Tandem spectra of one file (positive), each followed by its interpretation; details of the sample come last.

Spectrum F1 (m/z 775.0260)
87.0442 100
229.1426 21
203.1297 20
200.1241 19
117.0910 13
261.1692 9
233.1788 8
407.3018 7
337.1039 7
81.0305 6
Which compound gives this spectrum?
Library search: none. Formula: undetermined. Low-mass fragments fit 117.0910 C6H13O2+, 87.0442 C4H7O2+. RT = 8.9 min

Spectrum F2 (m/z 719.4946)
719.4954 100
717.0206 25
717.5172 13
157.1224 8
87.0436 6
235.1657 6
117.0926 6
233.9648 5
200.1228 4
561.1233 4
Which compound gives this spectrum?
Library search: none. Formula: undetermined. Low-mass fragments fit 157.1224 C9H17O2+, 87.0436 C4H7O2+. RT = 8.9 min

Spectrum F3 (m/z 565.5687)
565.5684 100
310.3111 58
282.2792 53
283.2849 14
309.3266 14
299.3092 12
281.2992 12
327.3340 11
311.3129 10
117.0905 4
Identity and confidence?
[M+H]+ of C36H72N2O2; probably N-[2-(hexadecanoylamino)ethyl]octadecanamide, CCCCCCCCCCCCCCCCCC(=O)NCCNC(=O)CCCCCCCCCCCCCCC or a near isomer. Class: Fatty Acyls. This scan alone may not settle the call. RT = 8.9 min.
Ranked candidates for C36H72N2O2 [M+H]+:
  0.71 N-[2-(hexadecanoylamino)ethyl]octadecanamide, CCCCCCCCCCCCCCCCCC(=O)NCCNC(=O)CCCCCCCCCCCCCCC
  0.29 something else
Fragment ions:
  565.5684 precursor
  310.3111 C20H40NO+
  309.3266 C20H41N2+
  282.2792 C18H36NO+
  117.0905 C6H13O2+

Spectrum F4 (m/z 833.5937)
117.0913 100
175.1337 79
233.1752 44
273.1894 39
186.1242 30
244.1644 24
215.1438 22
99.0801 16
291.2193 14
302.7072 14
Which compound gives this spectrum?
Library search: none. Formula: undetermined. Low-mass fragments fit 117.0913 C6H13O2+. RT = 8.9 min

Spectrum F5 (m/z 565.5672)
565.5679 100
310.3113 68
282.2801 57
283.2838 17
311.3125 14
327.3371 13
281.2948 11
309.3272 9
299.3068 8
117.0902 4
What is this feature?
[M+H]+ of C36H72N2O2; probably N-[2-(hexadecanoylamino)ethyl]octadecanamide, CCCCCCCCCCCCCCCCCC(=O)NCCNC(=O)CCCCCCCCCCCCCCC or a near isomer. RT = 8.9 min.
Ranked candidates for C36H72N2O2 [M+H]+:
  0.72 N-[2-(hexadecanoylamino)ethyl]octadecanamide, CCCCCCCCCCCCCCCCCC(=O)NCCNC(=O)CCCCCCCCCCCCCCC
  0.28 something else
Fragment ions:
  565.5679 precursor
  327.3371 C20H43N2O+
  310.3113 C20H40NO+
  309.3272 C20H41N2+
  299.3068 C18H39N2O+
  282.2801 C18H36NO+
  281.2948 C18H37N2+
  117.0902 C6H13O2+

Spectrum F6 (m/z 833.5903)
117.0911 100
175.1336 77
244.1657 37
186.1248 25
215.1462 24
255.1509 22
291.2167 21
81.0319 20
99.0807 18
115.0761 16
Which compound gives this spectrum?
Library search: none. Formula: undetermined. Low-mass fragments fit 117.0911 C6H13O2+, 115.0761 C6H11O2+, 99.0807 C6H11O+. RT = 8.9 min

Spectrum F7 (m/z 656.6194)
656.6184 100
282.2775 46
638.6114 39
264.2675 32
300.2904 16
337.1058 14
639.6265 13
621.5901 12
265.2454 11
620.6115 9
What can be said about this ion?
Probably Cer 40:0;O4, C40H81NO5, as [M+H]+. RT = 9.0 min

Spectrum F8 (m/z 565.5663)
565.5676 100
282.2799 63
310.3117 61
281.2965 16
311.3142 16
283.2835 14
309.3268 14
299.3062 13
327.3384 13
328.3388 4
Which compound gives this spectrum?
[M+H]+ of C36H72N2O2; probably N-[2-(hexadecanoylamino)ethyl]octadecanamide, CCCCCCCCCCCCCCCCCC(=O)NCCNC(=O)CCCCCCCCCCCCCCC or a near isomer. RT = 9.0 min.
Ranked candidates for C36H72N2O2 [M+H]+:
  0.73 N-[2-(hexadecanoylamino)ethyl]octadecanamide, CCCCCCCCCCCCCCCCCC(=O)NCCNC(=O)CCCCCCCCCCCCCCC
  0.27 something else
Fragment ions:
  565.5676 precursor
  327.3384 C20H43N2O+
  310.3117 C20H40NO+
  309.3268 C20H41N2+
  299.3062 C18H39N2O+
  282.2799 C18H36NO+

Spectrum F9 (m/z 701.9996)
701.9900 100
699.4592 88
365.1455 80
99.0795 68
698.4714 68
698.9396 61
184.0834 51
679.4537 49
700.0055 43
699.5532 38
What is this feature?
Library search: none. Formula: undetermined. RT = 9.0 min

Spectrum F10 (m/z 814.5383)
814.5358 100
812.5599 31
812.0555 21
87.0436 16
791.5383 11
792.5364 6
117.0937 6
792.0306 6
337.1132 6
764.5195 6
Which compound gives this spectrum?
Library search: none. Formula: undetermined. Low-mass fragments fit 87.0436 C4H7O2+. RT = 9.0 min

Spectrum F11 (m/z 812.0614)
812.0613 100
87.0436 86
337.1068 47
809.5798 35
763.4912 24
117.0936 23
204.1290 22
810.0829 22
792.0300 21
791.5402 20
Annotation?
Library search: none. Formula: undetermined. Low-mass fragments fit 87.0436 C4H7O2+. RT = 9.0 min

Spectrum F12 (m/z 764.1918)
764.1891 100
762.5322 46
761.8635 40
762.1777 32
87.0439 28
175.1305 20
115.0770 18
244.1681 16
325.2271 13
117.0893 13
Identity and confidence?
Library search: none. Formula: undetermined. Low-mass fragments fit 87.0439 C4H7O2+. RT = 9.0 min

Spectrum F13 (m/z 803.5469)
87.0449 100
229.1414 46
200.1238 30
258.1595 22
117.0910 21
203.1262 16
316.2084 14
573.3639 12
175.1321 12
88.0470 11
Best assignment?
Tentative composition C48H76NaO8+. This scan alone may not settle the call. RT = 9.0 min.
Fragment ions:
  258.1595 C15H23NaO2+•
  229.1414 C10H22NaO4+
  175.1321 C9H19O3+
  117.0910 C6H13O2+
  87.0449 C4H7O2+

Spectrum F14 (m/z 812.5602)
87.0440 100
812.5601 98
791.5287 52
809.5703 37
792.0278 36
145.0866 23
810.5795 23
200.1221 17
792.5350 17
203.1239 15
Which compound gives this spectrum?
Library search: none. Formula: undetermined. Low-mass fragments fit 145.0866 C7H13O3+, 87.0440 C4H7O2+. RT = 9.0 min

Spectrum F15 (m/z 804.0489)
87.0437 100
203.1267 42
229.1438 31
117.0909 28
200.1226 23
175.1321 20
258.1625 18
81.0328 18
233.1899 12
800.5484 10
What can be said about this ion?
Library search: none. Formula: undetermined. Low-mass fragments fit 87.0437 C4H7O2+. RT = 9.0 min

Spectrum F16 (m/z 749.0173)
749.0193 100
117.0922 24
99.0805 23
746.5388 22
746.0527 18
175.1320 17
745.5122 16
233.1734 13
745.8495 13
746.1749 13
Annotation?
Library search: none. Formula: undetermined. Low-mass fragments fit 99.0805 C6H11O+. RT = 9.1 min

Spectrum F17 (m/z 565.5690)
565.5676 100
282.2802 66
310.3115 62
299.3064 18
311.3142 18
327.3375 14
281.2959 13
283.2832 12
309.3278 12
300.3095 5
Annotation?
[M+H]+ of C36H72N2O2; probably N-[2-(hexadecanoylamino)ethyl]octadecanamide, CCCCCCCCCCCCCCCCCC(=O)NCCNC(=O)CCCCCCCCCCCCCCC or a near isomer. RT = 9.1 min.
Ranked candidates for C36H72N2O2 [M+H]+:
  0.73 N-[2-(hexadecanoylamino)ethyl]octadecanamide, CCCCCCCCCCCCCCCCCC(=O)NCCNC(=O)CCCCCCCCCCCCCCC
  0.27 something else
Fragment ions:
  565.5676 precursor
  327.3375 C20H43N2O+
  310.3115 C20H40NO+
  309.3278 C20H41N2+
  299.3064 C18H39N2O+
  282.2802 C18H36NO+
  281.2959 C18H37N2+

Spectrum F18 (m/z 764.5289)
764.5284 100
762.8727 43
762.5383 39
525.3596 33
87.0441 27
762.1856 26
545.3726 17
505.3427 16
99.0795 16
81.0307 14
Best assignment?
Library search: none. Formula: undetermined. Low-mass fragments fit 87.0441 C4H7O2+. RT = 9.1 min

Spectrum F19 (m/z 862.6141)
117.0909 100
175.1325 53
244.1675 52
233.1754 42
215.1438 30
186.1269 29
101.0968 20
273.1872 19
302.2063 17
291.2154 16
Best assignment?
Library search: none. Formula: undetermined. Low-mass fragments fit 101.0968 C6H13O+. RT = 9.1 min

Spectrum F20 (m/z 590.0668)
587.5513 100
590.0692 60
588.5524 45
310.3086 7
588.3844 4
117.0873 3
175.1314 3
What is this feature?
Reads as inorganic or metal-containing ion. This scan alone may not settle the call. RT = 9.1 min

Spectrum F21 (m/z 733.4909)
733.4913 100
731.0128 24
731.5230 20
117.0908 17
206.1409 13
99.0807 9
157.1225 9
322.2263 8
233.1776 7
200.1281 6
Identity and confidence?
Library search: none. Formula: undetermined. Low-mass fragments fit 157.1225 C9H17O2+, 99.0807 C6H11O+. RT = 9.1 min

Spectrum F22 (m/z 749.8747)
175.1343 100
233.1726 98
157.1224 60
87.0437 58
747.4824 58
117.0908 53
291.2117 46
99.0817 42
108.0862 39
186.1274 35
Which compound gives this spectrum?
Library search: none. Formula: undetermined. Low-mass fragments fit 157.1224 C9H17O2+, 87.0437 C4H7O2+. RT = 9.1 min

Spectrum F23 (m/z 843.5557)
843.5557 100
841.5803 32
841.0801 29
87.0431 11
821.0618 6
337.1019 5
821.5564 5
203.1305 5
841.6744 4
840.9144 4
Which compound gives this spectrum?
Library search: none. Formula: undetermined. Low-mass fragments fit 87.0431 C4H7O2+. RT = 9.2 min

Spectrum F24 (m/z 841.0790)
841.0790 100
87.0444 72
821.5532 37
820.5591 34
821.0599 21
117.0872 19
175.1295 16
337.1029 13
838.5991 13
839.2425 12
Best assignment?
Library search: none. Formula: undetermined. Low-mass fragments fit 87.0444 C4H7O2+. RT = 9.2 min

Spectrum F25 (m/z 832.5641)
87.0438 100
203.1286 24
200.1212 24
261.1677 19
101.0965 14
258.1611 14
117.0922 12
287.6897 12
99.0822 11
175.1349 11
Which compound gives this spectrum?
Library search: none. Formula: undetermined. Low-mass fragments fit 101.0965 C6H13O+, 87.0438 C4H7O2+. RT = 9.2 min

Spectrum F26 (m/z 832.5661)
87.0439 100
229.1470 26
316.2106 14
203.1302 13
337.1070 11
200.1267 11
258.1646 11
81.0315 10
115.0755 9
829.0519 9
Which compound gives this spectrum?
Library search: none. Formula: undetermined. Low-mass fragments fit 115.0755 C6H11O2+, 87.0439 C4H7O2+. RT = 9.2 min

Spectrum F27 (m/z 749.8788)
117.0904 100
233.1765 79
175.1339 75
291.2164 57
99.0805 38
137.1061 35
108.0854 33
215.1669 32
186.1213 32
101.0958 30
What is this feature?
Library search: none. Formula: undetermined. Low-mass fragments fit 99.0805 C6H11O+. RT = 9.2 min

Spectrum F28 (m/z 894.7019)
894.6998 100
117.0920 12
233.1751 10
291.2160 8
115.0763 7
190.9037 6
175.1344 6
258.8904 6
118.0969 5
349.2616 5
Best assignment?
The ion is C50H97NNaO10+. Another ion of the same compound would help confirm this. RT = 9.2 min

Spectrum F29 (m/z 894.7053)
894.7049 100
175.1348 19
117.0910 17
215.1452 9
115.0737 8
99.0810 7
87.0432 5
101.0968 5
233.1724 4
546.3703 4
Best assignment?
Tentative composition C50H97NNaO10+. Another ion of the same compound would help confirm this. RT = 9.3 min

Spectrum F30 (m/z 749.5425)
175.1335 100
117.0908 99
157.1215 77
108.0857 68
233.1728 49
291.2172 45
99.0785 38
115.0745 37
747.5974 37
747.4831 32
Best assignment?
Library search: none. Formula: undetermined. RT = 9.3 min

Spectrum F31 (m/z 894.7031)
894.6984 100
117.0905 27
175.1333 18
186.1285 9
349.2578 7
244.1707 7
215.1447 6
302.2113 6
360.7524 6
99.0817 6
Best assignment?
Tentatively the lipid HexCer 44:1;O4 (C50H97NO10, [M+Na]+). Another ion of the same compound would help confirm this. RT = 9.3 min.
Fragment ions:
  894.6984 precursor
  349.2578 C18H37O6+
  302.2113 C19H28NO2+
  244.1707 C16H22NO+
  186.1285 C13H16N+
  175.1333 C9H19O3+
  117.0905 C6H13O2+

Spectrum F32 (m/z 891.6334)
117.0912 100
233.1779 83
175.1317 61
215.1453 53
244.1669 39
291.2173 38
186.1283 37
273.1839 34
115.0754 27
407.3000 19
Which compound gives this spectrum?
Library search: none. Formula: undetermined. Low-mass fragments fit 117.0912 C6H13O2+, 115.0754 C6H11O2+. RT = 9.3 min

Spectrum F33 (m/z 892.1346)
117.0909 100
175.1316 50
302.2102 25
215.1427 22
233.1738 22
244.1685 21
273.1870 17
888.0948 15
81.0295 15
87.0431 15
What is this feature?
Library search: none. Formula: undetermined. Low-mass fragments fit 87.0431 C4H7O2+. RT = 9.3 min

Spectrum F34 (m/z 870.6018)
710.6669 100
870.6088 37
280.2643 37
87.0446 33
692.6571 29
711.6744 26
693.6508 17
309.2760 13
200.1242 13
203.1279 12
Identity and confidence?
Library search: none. Formula: undetermined. Low-mass fragments fit 87.0446 C4H7O2+. RT = 9.3 min

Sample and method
Acquired on: maXis
Run type: blank
Project: Danone fermentation study
